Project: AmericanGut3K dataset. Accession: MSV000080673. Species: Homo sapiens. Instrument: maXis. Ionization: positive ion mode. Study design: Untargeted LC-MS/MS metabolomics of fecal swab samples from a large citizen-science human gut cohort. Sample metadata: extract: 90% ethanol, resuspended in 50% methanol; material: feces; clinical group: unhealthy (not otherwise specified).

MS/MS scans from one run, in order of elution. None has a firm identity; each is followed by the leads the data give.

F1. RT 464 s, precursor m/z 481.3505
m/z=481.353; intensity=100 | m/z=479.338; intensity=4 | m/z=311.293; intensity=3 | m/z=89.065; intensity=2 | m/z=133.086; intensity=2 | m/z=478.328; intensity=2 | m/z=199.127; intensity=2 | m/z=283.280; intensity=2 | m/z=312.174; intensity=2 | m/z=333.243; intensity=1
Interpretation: Tentative composition C26H50NaO6+. This ion alone may not settle the call.

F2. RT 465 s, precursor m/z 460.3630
m/z=309.279; intensity=100; id=C20H37O2+ | m/z=109.103; intensity=21 | m/z=383.315; intensity=20; id=C23H43O4+ (loss of C2H7NO2) | m/z=123.117; intensity=19; id=C9H15+ | m/z=310.291; intensity=19 | m/z=137.133; intensity=18; id=C10H17+ | m/z=83.088; intensity=17 | m/z=263.270; intensity=16 | m/z=427.350; intensity=13 | m/z=89.062; intensity=13
Interpretation: Tentative composition C25H50NO6+. Confidence 0.59.

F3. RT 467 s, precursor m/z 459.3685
m/z=309.279; intensity=100; id=C20H37O2+ | m/z=310.283; intensity=29 | m/z=263.275; intensity=18; id=C19H35+ | m/z=109.101; intensity=9; id=C8H13+ | m/z=83.088; intensity=8 | m/z=97.103; intensity=6 | m/z=125.133; intensity=5; id=C9H17+ | m/z=123.116; intensity=4 | m/z=165.093; intensity=4 | m/z=264.284; intensity=4
Interpretation: Probably FA 18:1 ester of tetraethylene glycol, C26H50O6, as [M+H]+. Confidence 0.71.

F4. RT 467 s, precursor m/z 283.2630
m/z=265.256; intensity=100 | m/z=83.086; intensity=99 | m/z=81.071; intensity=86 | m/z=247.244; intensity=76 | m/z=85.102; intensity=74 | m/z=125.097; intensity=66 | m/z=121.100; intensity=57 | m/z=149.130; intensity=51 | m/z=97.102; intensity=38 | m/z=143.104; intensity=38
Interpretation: Composition C18H35O2+; not identified further.

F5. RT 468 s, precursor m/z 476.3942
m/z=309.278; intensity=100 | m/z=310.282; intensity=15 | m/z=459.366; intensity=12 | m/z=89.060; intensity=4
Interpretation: Tentative composition C26H54NO6+. A better scan would help confirm this. Much of the strong signal is not assigned to this ion.

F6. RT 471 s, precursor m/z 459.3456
m/z=309.279; intensity=100; id=C20H37O2+ | m/z=165.091; intensity=93; id=C10H13O2+ | m/z=413.345; intensity=38 | m/z=97.101; intensity=29; id=C7H13+ | m/z=459.346; intensity=28; id=C29H47O4+ (precursor) | m/z=383.315; intensity=24; id=C23H43O4+ (loss of C6H4) | m/z=310.287; intensity=18 | m/z=263.273; intensity=18; id=C19H35+ | m/z=95.086; intensity=16; id=C7H11+ | m/z=163.114; intensity=16
Interpretation: Tentative composition C29H47O4+. Confidence 0.59.

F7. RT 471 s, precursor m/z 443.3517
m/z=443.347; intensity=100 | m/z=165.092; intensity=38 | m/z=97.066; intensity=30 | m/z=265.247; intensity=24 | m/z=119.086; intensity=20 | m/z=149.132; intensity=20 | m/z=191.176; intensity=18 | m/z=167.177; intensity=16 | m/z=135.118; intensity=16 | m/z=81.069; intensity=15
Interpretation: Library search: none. No confident formula. Fragments with one fitting formula: 165.092 C10H13O2+, 135.118 C10H15+, 119.086 C9H11+.

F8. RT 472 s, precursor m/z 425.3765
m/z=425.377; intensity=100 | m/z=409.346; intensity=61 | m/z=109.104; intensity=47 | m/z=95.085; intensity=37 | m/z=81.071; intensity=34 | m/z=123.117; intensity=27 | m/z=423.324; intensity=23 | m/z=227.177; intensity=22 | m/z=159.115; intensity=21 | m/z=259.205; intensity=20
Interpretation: Tentative composition C30H49O+. A better scan would help confirm this.
